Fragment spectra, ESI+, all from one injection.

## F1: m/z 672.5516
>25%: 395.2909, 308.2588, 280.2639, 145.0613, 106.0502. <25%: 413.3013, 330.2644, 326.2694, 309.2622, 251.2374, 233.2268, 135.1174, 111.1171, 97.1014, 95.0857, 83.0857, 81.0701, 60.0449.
Tentatively CC(C)CCCCCCCCCCCC(=O)OC(CCCCCCCCCCCC(C)C)CC(=O)NCC(=O)NC(CO)C(=O)O or a related isomer (C37H70N2O7, [M+NH4]+). Class: Carboxylic acids and derivatives. RT = 6.8 min.
Possible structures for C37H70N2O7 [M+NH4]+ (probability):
  0.20 CC(C)CCCCCCCCCCCC(=O)OC(CCCCCCCCCCCC(C)C)CC(=O)NCC(=O)NC(CO)C(=O)O
  0.80 not listed

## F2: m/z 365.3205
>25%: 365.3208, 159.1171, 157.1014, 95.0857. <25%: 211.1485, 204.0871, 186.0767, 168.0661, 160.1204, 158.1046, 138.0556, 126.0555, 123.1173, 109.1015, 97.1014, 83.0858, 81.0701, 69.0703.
Tentative composition C27H41+. RT = 6.9 min

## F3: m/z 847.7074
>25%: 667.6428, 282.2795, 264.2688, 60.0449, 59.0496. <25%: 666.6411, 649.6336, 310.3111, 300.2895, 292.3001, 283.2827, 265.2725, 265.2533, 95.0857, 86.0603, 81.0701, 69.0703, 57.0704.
Probably HexCer 42:0;O4, C48H95NO10, as [M+H]+. What was isolated is the M+1 isotope of that ion. RT = 7.0 min

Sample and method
Sample origin: Mus musculus
Acquired on: Q-Exactive
Sample: material: feces
Project: assorted dataset
